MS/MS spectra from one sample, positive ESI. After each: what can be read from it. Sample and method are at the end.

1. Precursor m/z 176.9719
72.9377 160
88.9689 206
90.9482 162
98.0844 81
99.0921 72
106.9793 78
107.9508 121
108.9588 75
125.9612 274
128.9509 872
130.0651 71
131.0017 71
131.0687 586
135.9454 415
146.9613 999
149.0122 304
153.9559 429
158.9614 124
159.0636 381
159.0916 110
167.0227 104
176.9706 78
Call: Likely inorganic or metal-containing ion. (p = 0.80). RT 7.0 min.

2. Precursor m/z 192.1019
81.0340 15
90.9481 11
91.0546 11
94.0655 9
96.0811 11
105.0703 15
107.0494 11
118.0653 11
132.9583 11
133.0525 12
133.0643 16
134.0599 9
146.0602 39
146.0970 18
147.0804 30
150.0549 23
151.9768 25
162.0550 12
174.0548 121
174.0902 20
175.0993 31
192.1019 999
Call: Composition C11H14NO2+; not identified further. (p = 0.98). RT 7.0 min.
Peak formulas, by exact mass: 81.0340: C5H5O+; 91.0546: C7H7+; 94.0655: C6H8N+; 96.0811: C6H10N+; 105.0703: C8H9+; 107.0494: C7H7O+; 118.0653: C8H8N+; 133.0643: C9H9O+; 134.0599: C8H8NO+; 146.0602: C9H8NO+; 146.0970: C10H12N+; 147.0804: C10H11O+; 150.0549: C8H8NO2+; 162.0550: C9H8NO2+; 175.0993: C11H13NO+•; 192.1019: C11H14NO2+ precursor

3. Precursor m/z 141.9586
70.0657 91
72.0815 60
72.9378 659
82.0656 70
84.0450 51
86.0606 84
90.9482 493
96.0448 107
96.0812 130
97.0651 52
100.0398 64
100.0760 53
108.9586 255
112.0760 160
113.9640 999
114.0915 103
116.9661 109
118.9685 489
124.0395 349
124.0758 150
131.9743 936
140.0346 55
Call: Likely inorganic or metal-containing ion. (p = 0.80). RT 7.0 min.

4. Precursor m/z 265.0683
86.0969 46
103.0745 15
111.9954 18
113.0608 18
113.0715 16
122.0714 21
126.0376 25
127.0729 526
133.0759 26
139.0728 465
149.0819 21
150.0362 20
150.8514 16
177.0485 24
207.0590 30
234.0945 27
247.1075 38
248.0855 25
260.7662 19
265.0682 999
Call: Best ion formula, uncertain: C11H14NaO6+. RT 7.1 min.

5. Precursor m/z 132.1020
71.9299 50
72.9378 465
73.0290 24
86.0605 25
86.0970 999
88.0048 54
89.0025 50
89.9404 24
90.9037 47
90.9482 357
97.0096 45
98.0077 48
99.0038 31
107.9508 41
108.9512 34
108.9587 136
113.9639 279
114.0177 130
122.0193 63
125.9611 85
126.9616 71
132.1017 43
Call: Likely formula C6H13NO2 ([M+H]+, ion C6H14NO2+). Much of the strong signal is not assigned to this ion. RT 7.1 min.

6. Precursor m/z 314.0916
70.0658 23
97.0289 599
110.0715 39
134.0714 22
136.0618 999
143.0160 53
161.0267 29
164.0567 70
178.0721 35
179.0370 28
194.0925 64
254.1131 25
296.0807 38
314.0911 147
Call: Likely formula C11H15N5O4S ([M+H]+, ion C11H16N5O4S+). Class: 5'-deoxyribonucleosides. (p = 0.98). RT 7.2 min.
Peak formulas, by exact mass: 97.0289: C5H5O2+; 136.0618: C5H6N5+; 143.0160: C6H7O2S+; 164.0567: C6H6N5O+; 194.0925: C9H12N3O2+; 314.0911: C11H16N5O4S+ precursor
Candidates for C11H15N5O4S [M+H]+, with the chance of each: 5'-Deoxy-5'-(methylsulfinyl)adenosine, C[S+]([O-])CC1OC(n2cnc3c(N)ncnc32)C(O)C1O 30%; not listed 70%

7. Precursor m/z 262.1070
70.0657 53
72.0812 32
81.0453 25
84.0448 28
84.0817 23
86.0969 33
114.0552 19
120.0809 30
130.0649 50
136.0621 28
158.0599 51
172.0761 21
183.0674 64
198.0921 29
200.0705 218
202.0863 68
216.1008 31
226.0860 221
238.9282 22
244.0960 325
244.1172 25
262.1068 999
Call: Likely formula C14H15NO4 ([M+H]+, ion C14H16NO4+). (p = 0.83). RT 7.2 min.
Peak formulas, by exact mass: 70.0657: C4H8N+; 72.0812: C4H10N+; 84.0448: C4H6NO+; 84.0817: C5H10N+; 114.0552: C5H8NO2+; 120.0809: C8H10N+; 130.0649: C9H8N+; 158.0599: C10H8NO+; 172.0761: C11H10NO+; 183.0674: C12H9NO+•; 198.0921: C13H12NO+; 200.0705: C12H10NO2+; 202.0863: C12H12NO2+; 226.0860: C14H12NO2+; 262.1068: C14H16NO4+ precursor

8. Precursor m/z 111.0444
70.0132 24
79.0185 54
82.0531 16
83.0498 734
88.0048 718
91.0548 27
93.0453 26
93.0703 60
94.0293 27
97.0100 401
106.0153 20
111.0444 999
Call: Best ion formula, uncertain: C6H7O2+. RT 7.2 min.

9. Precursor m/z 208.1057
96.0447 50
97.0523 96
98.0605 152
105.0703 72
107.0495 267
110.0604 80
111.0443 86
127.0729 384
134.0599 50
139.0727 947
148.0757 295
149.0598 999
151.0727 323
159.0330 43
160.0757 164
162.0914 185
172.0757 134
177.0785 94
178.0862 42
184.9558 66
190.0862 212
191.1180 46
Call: Low-mass fragments fit 111.0443 C6H7O2+, 110.0604 C6H8NO+, 98.0605 C5H8NO+, 96.0447 C5H6NO+. No confident formula. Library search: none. RT 7.2 min.

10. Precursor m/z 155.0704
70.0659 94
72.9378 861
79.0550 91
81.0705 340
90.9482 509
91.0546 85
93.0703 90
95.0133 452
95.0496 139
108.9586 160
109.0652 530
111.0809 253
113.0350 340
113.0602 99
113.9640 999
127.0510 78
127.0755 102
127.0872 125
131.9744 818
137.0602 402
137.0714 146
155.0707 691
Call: Composition C8H11O3+; not identified further. Much of the strong signal is not assigned to this ion. RT 7.3 min.

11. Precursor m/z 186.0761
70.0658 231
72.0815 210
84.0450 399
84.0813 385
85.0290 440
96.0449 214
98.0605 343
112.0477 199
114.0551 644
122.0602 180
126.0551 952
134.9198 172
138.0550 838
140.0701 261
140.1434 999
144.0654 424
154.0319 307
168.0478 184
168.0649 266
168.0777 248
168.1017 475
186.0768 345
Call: Composition C8H12NO4+; not identified further. (p = 0.99). RT 7.3 min.
Peak formulas, by exact mass: 70.0658: C4H8N+; 72.0815: C4H10N+; 84.0450: C4H6NO+; 84.0813: C5H10N+; 85.0290: C4H5O2+; 96.0449: C5H6NO+; 98.0605: C5H8NO+; 114.0551: C5H8NO2+; 122.0602: C7H8NO+; 126.0551: C6H8NO2+; 138.0550: C7H8NO2+; 140.0701: C7H10NO2+; 144.0654: C6H10NO3+; 168.0649: C8H10NO3+; 186.0768: C8H12NO4+ precursor

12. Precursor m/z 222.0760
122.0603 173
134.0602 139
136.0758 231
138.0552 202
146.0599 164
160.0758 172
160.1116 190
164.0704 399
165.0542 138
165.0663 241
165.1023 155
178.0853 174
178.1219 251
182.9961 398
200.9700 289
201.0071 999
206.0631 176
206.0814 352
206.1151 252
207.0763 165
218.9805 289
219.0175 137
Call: Best ion formula, uncertain: C11H12NO4+. This spectrum alone may not be enough to confirm it. Much of the strong signal is not assigned to this ion. RT 7.3 min.

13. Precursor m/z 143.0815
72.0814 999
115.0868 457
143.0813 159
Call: Likely formula C6H10N2O2 ([M+H]+, ion C6H11N2O2+). (p = 0.78). RT 7.3 min.
Peak formulas, by exact mass: 72.0814: C4H10N+; 115.0868: C5H11N2O+; 143.0813: C6H11N2O2+ precursor

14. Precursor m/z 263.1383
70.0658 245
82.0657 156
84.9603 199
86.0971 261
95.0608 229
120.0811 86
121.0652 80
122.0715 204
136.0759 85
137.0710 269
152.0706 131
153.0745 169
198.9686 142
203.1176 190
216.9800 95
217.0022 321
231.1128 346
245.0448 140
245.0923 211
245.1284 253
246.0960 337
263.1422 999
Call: Neutral losses: H2O to 245.1284, CH4O to 231.1128, C2H4O2 to 203.1176. Low-mass fragments fit 152.0706 C8H10NO2+, 137.0710 C7H9N2O+, 136.0759 C8H10NO+, 121.0652 C8H9O+, 120.0811 C8H10N+, 95.0608 C5H7N2+, 86.0971 C5H12N+, 82.0657 C5H8N+, 70.0658 C4H8N+. Commonly read as 136.0759 (tyrosine immonium), 120.0811 (phenylalanine immonium), 86.0971 (leucine or isoleucine immonium), though other structures fit. No confident formula. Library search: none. RT 7.3 min.

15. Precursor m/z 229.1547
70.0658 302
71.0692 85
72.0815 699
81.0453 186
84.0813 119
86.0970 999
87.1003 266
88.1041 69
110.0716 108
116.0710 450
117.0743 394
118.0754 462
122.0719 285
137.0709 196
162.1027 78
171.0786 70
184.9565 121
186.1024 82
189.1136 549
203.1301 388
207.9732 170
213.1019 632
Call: Likely formula C11H20N2O3 ([M+H]+, ion C11H21N2O3+). Much of the strong signal is not assigned to this ion. RT 7.3 min.

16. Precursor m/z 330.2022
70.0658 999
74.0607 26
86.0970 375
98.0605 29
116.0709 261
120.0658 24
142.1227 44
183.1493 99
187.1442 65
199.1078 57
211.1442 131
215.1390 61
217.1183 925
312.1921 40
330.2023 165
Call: Tentatively Ile-Pro-Thr, CCC(C)C(N)C(=O)N1CCCC1C(=O)NC(C(=O)O)C(C)O or a related isomer (C15H27N3O5, [M+H]+). Class: Carboxylic acids and derivatives. (p = 0.61). RT 7.3 min.
Peak formulas, by exact mass: 70.0658: C4H8N+; 86.0970: C5H12N+; 116.0709: C5H10NO2+; 142.1227: C8H16NO+; 183.1493: C10H19N2O+; 187.1442: C9H19N2O2+; 199.1078: C9H15N2O3+; 211.1442: C11H19N2O2+; 215.1390: C10H19N2O3+; 217.1183: C9H17N2O4+; 312.1921: C15H26N3O4+; 330.2023: C15H28N3O5+ precursor
Candidates for C15H27N3O5 [M+H]+, with the chance of each: Ile-Pro-Thr, CCC(C)C(N)C(=O)N1CCCC1C(=O)NC(C(=O)O)C(C)O 61%; Leu-Pro-Thr, CC(C)CC(N)C(=O)N1CCCC1C(=O)NC(C(=O)O)C(C)O 12%; not listed 27%

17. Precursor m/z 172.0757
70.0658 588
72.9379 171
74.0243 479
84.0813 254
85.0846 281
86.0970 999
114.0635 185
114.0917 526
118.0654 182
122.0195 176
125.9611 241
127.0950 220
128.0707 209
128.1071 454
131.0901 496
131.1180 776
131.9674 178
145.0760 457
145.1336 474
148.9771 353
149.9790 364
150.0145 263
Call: Best ion formula, uncertain: C11H10NO+. This spectrum alone may not be enough to confirm it. Much of the strong signal is not assigned to this ion. RT 7.4 min.

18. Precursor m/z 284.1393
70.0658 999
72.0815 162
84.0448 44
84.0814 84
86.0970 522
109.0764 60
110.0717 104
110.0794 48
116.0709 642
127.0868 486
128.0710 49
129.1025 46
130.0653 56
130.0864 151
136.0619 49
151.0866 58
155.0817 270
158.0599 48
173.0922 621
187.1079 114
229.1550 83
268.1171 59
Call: Low-mass fragments fit 151.0866 C8H11N2O+, 130.0864 C6H12NO2+, 130.0653 C9H8N+, 116.0709 C5H10NO2+, 110.0717 C5H8N3+, 109.0764 C6H9N2+, 86.0970 C5H12N+, 84.0814 C5H10N+, 72.0815 C4H10N+, 70.0658 C4H8N+. Commonly read as 86.0970 (leucine or isoleucine immonium), 70.0658 (proline immonium), though other structures fit. No confident formula. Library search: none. RT 7.4 min.

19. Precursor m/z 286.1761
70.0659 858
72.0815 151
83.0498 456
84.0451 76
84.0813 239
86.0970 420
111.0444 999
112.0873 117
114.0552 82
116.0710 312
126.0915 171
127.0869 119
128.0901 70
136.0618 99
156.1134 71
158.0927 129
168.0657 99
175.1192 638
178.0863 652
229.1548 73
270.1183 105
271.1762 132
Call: Likely formula C13H23N3O4 ([M+H]+, ion C13H24N3O4+). (p = 0.77). RT 7.5 min.
Peak formulas, by exact mass: 70.0659: C4H8N+; 72.0815: C4H10N+; 83.0498: C5H7O+; 84.0451: C4H6NO+; 84.0813: C5H10N+; 86.0970: C5H12N+; 111.0444: C6H7O2+; 112.0873: C5H10N3+; 114.0552: C5H8NO2+; 116.0710: C5H10NO2+; 126.0915: C7H12NO+; 127.0869: C6H11N2O+; 156.1134: C7H14N3O+; 158.0927: C6H12N3O2+; 168.0657: C8H10NO3+; 178.0863: C10H12NO2+; 229.1548: C11H21N2O3+

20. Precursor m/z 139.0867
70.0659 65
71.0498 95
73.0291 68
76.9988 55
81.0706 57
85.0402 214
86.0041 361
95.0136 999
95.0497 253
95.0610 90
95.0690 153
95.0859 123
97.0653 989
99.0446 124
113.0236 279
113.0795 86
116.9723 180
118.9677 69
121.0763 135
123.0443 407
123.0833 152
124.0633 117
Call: Best ion formula, uncertain: C7H11N2O+. Much of the strong signal is not assigned to this ion. RT 7.5 min.

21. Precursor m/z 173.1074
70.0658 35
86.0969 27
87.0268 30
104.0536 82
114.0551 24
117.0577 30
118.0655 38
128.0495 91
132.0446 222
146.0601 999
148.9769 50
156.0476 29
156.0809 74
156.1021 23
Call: Best ion formula, uncertain: C11H13N2+. Much of the strong signal is not assigned to this ion. RT 7.5 min.

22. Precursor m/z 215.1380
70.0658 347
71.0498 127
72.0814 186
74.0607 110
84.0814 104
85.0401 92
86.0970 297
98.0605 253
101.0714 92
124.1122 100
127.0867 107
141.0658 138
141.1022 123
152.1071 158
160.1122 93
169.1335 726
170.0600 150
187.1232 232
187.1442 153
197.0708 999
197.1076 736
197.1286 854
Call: Neutral losses: H2O to 197.1286, CO to 187.1442, CH2O2 to 169.1335. Low-mass fragments fit 169.1335 C9H17N2O+, 152.1071 C9H14NO+, 141.1022 C7H13N2O+, 141.0658 C6H9N2O2+, 127.0867 C6H11N2O+, 124.1122 C8H14N+, 101.0714 C4H9N2O+, 98.0605 C5H8NO+, 86.0970 C5H12N+, 85.0401 C3H5N2O+, 84.0814 C5H10N+, 74.0607 C3H8NO+, 72.0814 C4H10N+, 71.0498 C4H7O+. Commonly read as 86.0970 (leucine or isoleucine immonium), though other structures fit. No confident formula. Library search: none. RT 7.5 min.

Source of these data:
MS platform: Q Exactive
Sample metadata: medium: modified maltose-yeast extract-malt extract agar; run type: medium control
Study: Metabolomics of plant pathogen Streptomyces sp. 11-1-2
